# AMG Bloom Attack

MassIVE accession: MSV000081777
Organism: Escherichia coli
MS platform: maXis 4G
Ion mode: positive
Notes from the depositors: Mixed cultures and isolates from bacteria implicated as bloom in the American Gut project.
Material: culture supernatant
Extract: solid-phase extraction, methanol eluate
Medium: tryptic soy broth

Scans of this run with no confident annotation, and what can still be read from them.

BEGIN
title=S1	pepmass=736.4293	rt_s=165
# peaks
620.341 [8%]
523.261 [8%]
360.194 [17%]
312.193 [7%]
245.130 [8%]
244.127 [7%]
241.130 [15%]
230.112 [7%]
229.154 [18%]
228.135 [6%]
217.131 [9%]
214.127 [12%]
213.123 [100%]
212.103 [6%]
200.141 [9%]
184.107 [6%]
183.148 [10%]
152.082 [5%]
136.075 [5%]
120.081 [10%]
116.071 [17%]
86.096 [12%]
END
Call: Low-mass fragments fit 120.081 C8H10N+, 116.071 C5H10NO2+, 86.096 C5H12N+.

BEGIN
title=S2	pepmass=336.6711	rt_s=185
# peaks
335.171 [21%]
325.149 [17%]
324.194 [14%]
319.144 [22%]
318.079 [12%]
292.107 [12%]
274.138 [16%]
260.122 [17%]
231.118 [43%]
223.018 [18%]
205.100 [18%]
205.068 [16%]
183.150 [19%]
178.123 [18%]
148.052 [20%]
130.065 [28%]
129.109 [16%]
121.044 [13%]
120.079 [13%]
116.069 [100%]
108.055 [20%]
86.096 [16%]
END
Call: Low-mass fragments fit 130.065 C9H8N+, 116.069 C5H10NO2+, 86.096 C5H12N+.

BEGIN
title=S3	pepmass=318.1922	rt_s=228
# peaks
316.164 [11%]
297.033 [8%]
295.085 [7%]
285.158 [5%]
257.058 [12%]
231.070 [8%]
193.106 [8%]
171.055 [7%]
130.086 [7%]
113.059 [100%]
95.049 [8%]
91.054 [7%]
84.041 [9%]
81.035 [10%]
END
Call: Tentative composition C15H28NO6+. This scan alone may not settle the call. Estimated probability 0.83.
Fragment ions: 91.054 C7H7+ | 95.049 C6H7O+ | 113.059 C6H9O2+ | 130.086 C6H12NO2+ | 193.106 C8H17O5+

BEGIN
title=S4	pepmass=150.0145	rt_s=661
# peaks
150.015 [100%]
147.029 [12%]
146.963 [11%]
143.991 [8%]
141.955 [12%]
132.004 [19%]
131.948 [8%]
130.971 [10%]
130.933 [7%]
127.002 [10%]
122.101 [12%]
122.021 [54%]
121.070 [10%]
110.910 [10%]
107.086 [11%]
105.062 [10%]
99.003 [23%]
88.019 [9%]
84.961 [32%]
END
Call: Precursor loses H2O to 132.004.
